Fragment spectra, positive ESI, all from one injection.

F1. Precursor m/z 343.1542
92.060 ... 43
105.033 ... 388 = C7H5O+
106.034 ... 154
120.090 ... 57
134.010 ... 48
155.103 ... 57
163.074 ... 1000 = C10H11O2+ (C10H12O3 lost)
164.077 ... 127
165.081 ... 79
183.093 ... 43
209.147 ... 52
211.174 ... 43
218.090 ... 52
291.150 ... 48
300.219 ... 52
325.186 ... 52
327.060 ... 50
341.281 ... 48
Interpretation: [M+H]+ of C20H22O5; best candidate, uncertain: Di(propylene glycol) dibenzoate, CC(COCC(C)OC(=O)c1ccccc1)OC(=O)c1ccccc1. A better scan would help confirm this. It comes off at 8.8 min.
Candidates for C20H22O5 [M+H]+, with the chance of each: Di(propylene glycol) dibenzoate, CC(COCC(C)OC(=O)c1ccccc1)OC(=O)c1ccccc1 66% | 3-(3-benzoyloxypropoxy)propyl benzoate, O=C(OCCCOCCCOC(=O)c1ccccc1)c1ccccc1 8% | 2-(2-benzoyloxypropoxy)propyl benzoate, CC(COC(=O)c1ccccc1)OCC(C)OC(=O)c1ccccc1 5% | none of these 21%

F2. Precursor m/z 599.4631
91.058 ... 88
100.087 ... 81
107.048 ... 78 = C7H7O+
149.065 ... 84
149.094 ... 91 = C10H13O+
159.115 ... 115 = C12H15+
178.998 ... 78
220.946 ... 95
243.176 ... 91 = C17H23O+
258.825 ... 78
261.113 ... 88 = C15H17O4+
275.157 ... 71
288.223 ... 95
295.192 ... 98 = C17H27O4+
311.194 ... 74
313.316 ... 81
327.191 ... 91 = C21H27O3+
337.108 ... 118
365.132 ... 139
366.128 ... 95
377.197 ... 78
397.388 ... 74
404.790 ... 78
411.361 ... 1000 = C29H47O+ (C9H16O4 lost)
412.323 ... 74
412.366 ... 260
413.213 ... 88
597.321 ... 88
Interpretation: Ion formula probably C38H63O5+. A better scan would help confirm this. It comes off at 9.4 min.
Candidates for C38H62O5 [M+H]+, with the chance of each: CCC(CCC(C)C1CCC2C3C(=O)C=C4CC(OC(=O)CCCCCCCC(=O)O)CCC4(C)C3CCC12C)C(C)C (in silico) 10% | none of these 90%

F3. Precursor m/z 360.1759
105.033 ... 330 = C7H5O+
163.074 ... 1000 = C10H11O2+ (C10H15NO3 lost)
164.078 ... 166
Interpretation: Likely Di(propylene glycol) dibenzoate, CC(COCC(C)OC(=O)c1ccccc1)OC(=O)c1ccccc1 or a close isomer (C20H22O5, [M+NH4]+). Class: Benzene and substituted derivatives. It comes off at 9.8 min.
Candidates for C20H22O5 [M+NH4]+, with the chance of each: Di(propylene glycol) dibenzoate, CC(COCC(C)OC(=O)c1ccccc1)OC(=O)c1ccccc1 34% | 2-(2-benzoyloxypropoxy)propyl benzoate, CC(COC(=O)c1ccccc1)OCC(C)OC(=O)c1ccccc1 14% | 2-(1-benzoyloxypropan-2-yloxy)propyl benzoate, CC(COC(=O)c1ccccc1)OC(C)COC(=O)c1ccccc1 6% | 3-(3-benzoyloxypropoxy)propyl benzoate, O=C(OCCCOCCCOC(=O)c1ccccc1)c1ccccc1 4% | none of these 42%

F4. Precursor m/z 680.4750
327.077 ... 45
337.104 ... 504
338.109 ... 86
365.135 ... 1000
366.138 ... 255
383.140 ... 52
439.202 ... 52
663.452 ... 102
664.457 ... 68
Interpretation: Ion formula probably C42H67NO4P+. A better scan would help confirm this. It comes off at 8.9 min.

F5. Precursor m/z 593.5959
111.051 ... 75
208.932 ... 63
211.093 ... 81
212.105 ... 69
233.177 ... 69
247.232 ... 57
251.121 ... 120
252.133 ... 69
253.144 ... 57
273.741 ... 60
279.152 ... 60
279.930 ... 60
282.183 ... 66
293.177 ... 63
309.322 ... 123 = C20H41N2+
309.358 ... 75
310.310 ... 1000 = C20H40NO+
311.315 ... 174
315.000 ... 60
327.335 ... 141 = C20H43N2O+
365.134 ... 135
365.933 ... 63
418.349 ... 81
474.956 ... 63
553.438 ... 60
590.453 ... 78
591.874 ... 78
593.595 ... 417 = precursor
Interpretation: Ion formula probably C38H77N2O2+. It comes off at 9.7 min.
Candidates for C38H76N2O2 [M+H]+, with the chance of each: CCCCCCCCCCCCCCCCCC(=O)NCCNC(=O)CCCCCCCCCCCCCCCCC 43% | CC(C)CCCCCCCCCCCCCCC(=O)NCCNC(=O)CCCCCCCCCCCCCCC(C)C 4% | none of these 53%

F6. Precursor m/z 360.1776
105.034 ... 194 = C7H5O+
163.075 ... 1000 = C10H11O2+ (C10H15NO3 lost)
164.079 ... 112
Interpretation: Likely Di(propylene glycol) dibenzoate, CC(COCC(C)OC(=O)c1ccccc1)OC(=O)c1ccccc1 or a close isomer (C20H22O5, [M+NH4]+). Class: Benzene and substituted derivatives. It comes off at 9.0 min.
Candidates for C20H22O5 [M+NH4]+, with the chance of each: Di(propylene glycol) dibenzoate, CC(COCC(C)OC(=O)c1ccccc1)OC(=O)c1ccccc1 34% | 2-(2-benzoyloxypropoxy)propyl benzoate, CC(COC(=O)c1ccccc1)OCC(C)OC(=O)c1ccccc1 14% | 2-(1-benzoyloxypropan-2-yloxy)propyl benzoate, CC(COC(=O)c1ccccc1)OC(C)COC(=O)c1ccccc1 6% | 3-(3-benzoyloxypropoxy)propyl benzoate, O=C(OCCCOCCCOC(=O)c1ccccc1)c1ccccc1 4% | none of these 42%

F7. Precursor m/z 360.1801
105.033 ... 301 = C7H5O+
163.074 ... 1000 = C10H11O2+ (C10H15NO3 lost)
164.077 ... 149
Interpretation: Likely Di(propylene glycol) dibenzoate, CC(COCC(C)OC(=O)c1ccccc1)OC(=O)c1ccccc1 or a close isomer (C20H22O5, [M+NH4]+). Class: Benzene and substituted derivatives. It comes off at 9.6 min.
Candidates for C20H22O5 [M+NH4]+, with the chance of each: Di(propylene glycol) dibenzoate, CC(COCC(C)OC(=O)c1ccccc1)OC(=O)c1ccccc1 34% | 2-(2-benzoyloxypropoxy)propyl benzoate, CC(COC(=O)c1ccccc1)OCC(C)OC(=O)c1ccccc1 14% | 2-(1-benzoyloxypropan-2-yloxy)propyl benzoate, CC(COC(=O)c1ccccc1)OC(C)COC(=O)c1ccccc1 6% | 3-(3-benzoyloxypropoxy)propyl benzoate, O=C(OCCCOCCCOC(=O)c1ccccc1)c1ccccc1 4% | none of these 42%

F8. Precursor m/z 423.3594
105.070 ... 134 = C8H9+
107.086 ... 137 = C8H11+
109.100 ... 137 = C8H13+
110.104 ... 114
121.101 ... 257 = C9H13+
123.118 ... 124
132.088 ... 134
133.100 ... 147 = C10H13+
137.094 ... 140 = C9H13O+
137.133 ... 147 = C10H17+
161.132 ... 114 = C12H17+
175.145 ... 130 = C13H19+
193.158 ... 176 = C13H21O+
201.160 ... 117 = C15H21+
205.198 ... 287
206.197 ... 127
217.195 ... 218 = C16H25+
219.175 ... 251 = C15H23O+
219.210 ... 147 = C16H27+
231.171 ... 166 = C16H23O+ (C14H24 lost)
245.221 ... 212
259.205 ... 189 = C18H27O+ (C12H20 lost)
259.247 ... 160
260.206 ... 212
327.265 ... 1000 = C23H35O+ (C7H12 lost)
328.270 ... 147
339.267 ... 260 = C24H35O+ (C6H12 lost)
423.362 ... 863 = precursor
Interpretation: Likely formula C30H46O ([M+H]+, ion C30H47O+). It comes off at 8.5 min.

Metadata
Species: Homo sapiens
Acquired on: maXis
Sample metadata: material: skin swab
Dataset: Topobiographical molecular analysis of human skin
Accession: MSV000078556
